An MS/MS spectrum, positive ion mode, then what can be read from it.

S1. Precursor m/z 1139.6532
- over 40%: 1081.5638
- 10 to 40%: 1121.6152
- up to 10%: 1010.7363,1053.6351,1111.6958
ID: [M+K]+ of C60H92N8O11; a weak lead is Aureobasidin A, CCC(C)C1NC(=O)C2CCCN2C(=O)C(Cc2ccccc2)N(C)C(=O)C(Cc2ccccc2)NC(=O)C(C(C)C)N(C)C(=O)C(C(C)CC)OC(=O)C(C(C)(C)O)N(C)C(=O)C(CC(C)C)NC(=O)C(C(C)C)N(C)C1=O or something close to it. Another ion of the same compound would help confirm this. Eluted at 49.0 min. Collision energy 35.

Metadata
Organism listed for the study: Brassica oleracea var. capitata
Instrument: LTQ-FT (Thermo Fisher Scientific)
This injection: cultivar: Hatukoi; tissue: leaf; organism: Brassica oleracea var. capitata
Title: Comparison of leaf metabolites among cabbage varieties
